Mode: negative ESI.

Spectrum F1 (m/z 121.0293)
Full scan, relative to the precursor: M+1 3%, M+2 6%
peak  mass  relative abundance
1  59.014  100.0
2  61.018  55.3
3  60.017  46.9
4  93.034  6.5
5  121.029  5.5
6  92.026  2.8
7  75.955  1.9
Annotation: C7H5O2-; most likely C7H6O2 as [M-H]-. No structure assigned. Much of the strong signal is not assigned to this ion. Observed at 724 s. Energy setting: 35.

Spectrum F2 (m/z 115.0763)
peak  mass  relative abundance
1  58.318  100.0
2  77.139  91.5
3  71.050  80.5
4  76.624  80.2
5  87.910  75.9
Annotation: Tentative composition C6H11O2-. Much of the strong signal is not assigned to this ion. The spectrum may be mixed. Observed at 724 s. Energy setting: 35.

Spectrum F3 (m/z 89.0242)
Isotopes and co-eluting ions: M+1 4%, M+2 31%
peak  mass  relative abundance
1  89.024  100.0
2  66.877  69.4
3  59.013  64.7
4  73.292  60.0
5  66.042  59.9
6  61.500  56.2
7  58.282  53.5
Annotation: Tentative composition C3H5O3-. Possibly formed in the source. Much of the strong signal is not assigned to this ion. Observed at 724 s. Energy setting: 35.

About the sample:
Organism: Vibrio cholerae
Mass spectrometer: Thermo Fusion Orbitrap
Study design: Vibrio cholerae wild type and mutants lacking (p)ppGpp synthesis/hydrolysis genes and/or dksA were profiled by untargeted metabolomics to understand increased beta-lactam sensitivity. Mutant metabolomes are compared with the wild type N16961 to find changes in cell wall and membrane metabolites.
Material: bacterial cells
Method: hilic neg
Strain: N16961 background
Sample: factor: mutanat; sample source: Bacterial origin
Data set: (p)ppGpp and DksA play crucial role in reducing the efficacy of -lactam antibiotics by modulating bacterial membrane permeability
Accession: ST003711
